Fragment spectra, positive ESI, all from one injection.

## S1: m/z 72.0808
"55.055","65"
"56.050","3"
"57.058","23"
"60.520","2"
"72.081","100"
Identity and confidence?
Ion C4H10N+, likely [M+H]+ of C4H9N; structure open. Estimated probability 0.92. Eluted at 4.1 min.
Ranked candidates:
  Pyrrolidine, C1CCNC1 as [M+H]+, p=0.38
  1-amino-2-methylpropan-2-ol, CC(C)(O)CN as [M+H-H2O]+, p=0.05
  not listed, p=0.57
Annotated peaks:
  55.055: C4H7+ loss of NH3
  56.050: C3H6N+ loss of CH4
  72.081: C4H10N+ precursor

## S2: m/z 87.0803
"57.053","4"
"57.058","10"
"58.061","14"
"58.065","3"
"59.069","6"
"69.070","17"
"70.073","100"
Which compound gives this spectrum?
Ion C5H11O+, likely [M+H]+ of C5H10O; structure open. Eluted at 4.1 min.

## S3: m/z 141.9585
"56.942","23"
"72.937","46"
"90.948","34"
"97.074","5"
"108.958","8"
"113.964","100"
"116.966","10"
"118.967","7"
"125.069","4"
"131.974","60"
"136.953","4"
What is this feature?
Likely inorganic or metal-containing ion. Estimated probability 0.80. Eluted at 4.2 min.

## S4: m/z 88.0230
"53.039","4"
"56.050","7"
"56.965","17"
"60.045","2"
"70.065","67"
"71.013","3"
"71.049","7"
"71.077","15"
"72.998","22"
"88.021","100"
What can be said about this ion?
By mass alone: 56.050 C3H6N+. Eluted at 4.2 min.

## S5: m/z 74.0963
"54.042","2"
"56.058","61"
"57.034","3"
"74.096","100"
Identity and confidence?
Composition C4H12N+; not identified further. Eluted at 4.2 min.

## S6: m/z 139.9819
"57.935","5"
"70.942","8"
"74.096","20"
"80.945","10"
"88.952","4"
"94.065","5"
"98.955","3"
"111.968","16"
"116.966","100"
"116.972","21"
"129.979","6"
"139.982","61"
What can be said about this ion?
Likely inorganic or metal-containing ion. Estimated probability 0.80. Eluted at 4.2 min.

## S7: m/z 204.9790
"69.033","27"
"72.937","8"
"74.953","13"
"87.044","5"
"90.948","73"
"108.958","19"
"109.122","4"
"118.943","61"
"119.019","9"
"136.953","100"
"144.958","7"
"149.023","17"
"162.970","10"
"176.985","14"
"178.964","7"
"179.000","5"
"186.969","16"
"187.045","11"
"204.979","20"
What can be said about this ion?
Likely inorganic or metal-containing ion. Estimated probability 0.80. Eluted at 4.2 min.

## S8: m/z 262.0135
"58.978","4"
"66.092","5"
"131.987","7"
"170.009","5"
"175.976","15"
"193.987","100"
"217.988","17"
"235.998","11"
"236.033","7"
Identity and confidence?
Likely inorganic or metal-containing ion. Estimated probability 0.80. Eluted at 4.2 min.

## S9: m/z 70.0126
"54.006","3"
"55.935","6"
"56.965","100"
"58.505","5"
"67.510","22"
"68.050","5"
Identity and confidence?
Likely inorganic or metal-containing ion. A better scan would help confirm this. Estimated probability 0.78. Eluted at 4.2 min.

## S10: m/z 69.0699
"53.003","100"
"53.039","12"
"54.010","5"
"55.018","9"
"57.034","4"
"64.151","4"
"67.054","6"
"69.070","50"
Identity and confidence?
Best ion formula, uncertain: C5H9+. Eluted at 4.2 min.

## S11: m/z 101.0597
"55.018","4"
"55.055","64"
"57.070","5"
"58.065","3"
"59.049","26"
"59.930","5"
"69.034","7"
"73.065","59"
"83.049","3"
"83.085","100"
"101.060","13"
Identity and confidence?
Ion C5H9O2+, likely [M+H]+ of C5H8O2; structure open. Estimated probability 0.99. Eluted at 4.2 min.
Ranked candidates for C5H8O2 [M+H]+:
  Methyl methacrylate, C=C(C)C(=O)OC, p=0.26
  Tiglic acid, CC=C(C)C(=O)O, p=0.05
  not listed, p=0.69
Annotated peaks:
  55.055: C4H7+ loss of CH2O2
  57.070: C4H9+ loss of CO2
  59.049: C3H7O+ loss of C2H2O
  69.034: C4H5O+ loss of CH4O
  73.065: C4H9O+ loss of CO
  101.060: C5H9O2+ precursor

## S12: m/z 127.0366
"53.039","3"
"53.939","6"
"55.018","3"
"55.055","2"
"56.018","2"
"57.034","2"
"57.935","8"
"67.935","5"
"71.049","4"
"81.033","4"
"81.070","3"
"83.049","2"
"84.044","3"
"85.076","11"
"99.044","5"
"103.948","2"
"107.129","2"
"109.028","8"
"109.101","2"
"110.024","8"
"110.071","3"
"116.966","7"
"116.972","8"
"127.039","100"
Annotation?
Composition C6H7O3+; not identified further. Eluted at 4.2 min.

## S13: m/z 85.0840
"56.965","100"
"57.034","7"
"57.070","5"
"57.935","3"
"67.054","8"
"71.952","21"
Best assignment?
Composition C5H10N+; not identified further. What was isolated is the M+1 isotope of that ion. Eluted at 4.2 min.

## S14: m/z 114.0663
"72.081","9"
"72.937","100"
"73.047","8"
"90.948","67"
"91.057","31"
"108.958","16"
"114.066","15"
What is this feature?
Composition C4H8N3O+; not identified further. A better scan would help confirm this. Much of the strong signal is not assigned to this ion. Eluted at 4.2 min.

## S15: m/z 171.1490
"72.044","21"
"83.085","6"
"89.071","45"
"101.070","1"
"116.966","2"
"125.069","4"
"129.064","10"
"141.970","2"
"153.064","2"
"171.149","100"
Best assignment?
Ion C9H19N2O+, likely [M+H]+ of C9H18N2O; structure open. Estimated probability 0.88. Eluted at 4.2 min.
Ranked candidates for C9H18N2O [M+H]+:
  3-Cyclohexyl-1,1-dimethylurea, CN(C)C(=O)NC1CCCCC1, p=0.27
  not listed, p=0.73
Annotated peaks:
  72.044: C3H6NO+ loss of C6H13N
  83.085: C6H11+ loss of C3H8N2O
  89.071: C3H9N2O+ loss of C6H10
  171.149: C9H19N2O+ precursor

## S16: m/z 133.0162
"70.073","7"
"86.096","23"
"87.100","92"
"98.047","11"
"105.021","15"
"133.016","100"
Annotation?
Precursor loses CO to 105.021. Eluted at 4.2 min.

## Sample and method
Source: Homo sapiens
Preparation in this study: UHPLC-MS/MS on Vanquish with Q-Exactive Orbitrap, positive polarity, data-dependent MS2 with different intensity/exclusion settings (IE0, IE1, IE2); pooled reference materials.
Sample metadata: method: LC-MS/MS positive, data-dependent MS2 setting IE0; material: serum
Title: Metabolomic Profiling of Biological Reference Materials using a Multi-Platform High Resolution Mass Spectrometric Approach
Keywords: Metabolomics, Biofluid
Accession: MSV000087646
